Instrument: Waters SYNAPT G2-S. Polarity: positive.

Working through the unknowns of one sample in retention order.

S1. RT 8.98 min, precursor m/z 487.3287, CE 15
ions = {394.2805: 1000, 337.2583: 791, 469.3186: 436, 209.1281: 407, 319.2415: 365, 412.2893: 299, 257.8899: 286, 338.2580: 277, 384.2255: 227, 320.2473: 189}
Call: Losses from the precursor: H2O to 469.3186. Tentative formulas, best first: C27H43N4O4+ (score 0.20, explains 87%).

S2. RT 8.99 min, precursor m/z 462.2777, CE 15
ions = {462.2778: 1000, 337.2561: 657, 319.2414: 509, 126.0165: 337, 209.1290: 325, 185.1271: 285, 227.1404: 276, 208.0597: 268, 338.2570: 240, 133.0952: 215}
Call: Unassigned.

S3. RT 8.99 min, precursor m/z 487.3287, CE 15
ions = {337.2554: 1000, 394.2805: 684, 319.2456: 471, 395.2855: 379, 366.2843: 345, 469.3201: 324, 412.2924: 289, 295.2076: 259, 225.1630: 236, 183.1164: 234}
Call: Losses from the precursor: H2O to 469.3201, C2H5NO2 to 412.2924. Tentative formulas, best first: C27H43N4O4+ (score 0.16, explains 96%).

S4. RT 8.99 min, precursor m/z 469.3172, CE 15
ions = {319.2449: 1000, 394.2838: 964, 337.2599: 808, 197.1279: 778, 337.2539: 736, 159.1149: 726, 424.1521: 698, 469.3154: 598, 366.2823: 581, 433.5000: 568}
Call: Losses from the precursor: C2H5NO2 to 394.2838. Tentative formulas, best first: C27H41N4O3+ (score 0.31, explains 85%).

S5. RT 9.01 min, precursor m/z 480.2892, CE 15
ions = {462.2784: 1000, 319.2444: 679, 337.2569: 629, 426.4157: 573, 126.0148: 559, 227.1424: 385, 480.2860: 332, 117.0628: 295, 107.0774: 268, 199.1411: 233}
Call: Losses from the precursor: H2O to 462.2784.

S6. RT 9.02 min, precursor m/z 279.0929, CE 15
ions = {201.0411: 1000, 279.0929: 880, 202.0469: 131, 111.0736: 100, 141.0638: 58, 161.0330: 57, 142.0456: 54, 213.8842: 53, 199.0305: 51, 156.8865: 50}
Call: Tentatively Triphenylphosphine oxide, O=P(c1ccccc1)(c1ccccc1)c1ccccc1 (C18H15OP, [M+H]+). Much of the strong signal is not assigned to this ion.

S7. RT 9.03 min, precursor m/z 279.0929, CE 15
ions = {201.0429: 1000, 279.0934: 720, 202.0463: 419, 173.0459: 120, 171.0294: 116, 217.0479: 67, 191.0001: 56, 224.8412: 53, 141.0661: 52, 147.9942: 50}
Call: Ion formula C18H16OP+; adduct and structure open. This scan alone may not settle the call. Much of the strong signal is not assigned to this ion.

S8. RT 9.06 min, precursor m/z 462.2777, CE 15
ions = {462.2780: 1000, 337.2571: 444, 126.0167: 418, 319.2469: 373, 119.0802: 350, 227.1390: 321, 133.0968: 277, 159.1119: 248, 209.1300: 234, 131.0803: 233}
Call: Tentative formulas, best first: C25H40N3O3S+ (score 0.20, explains 96%).
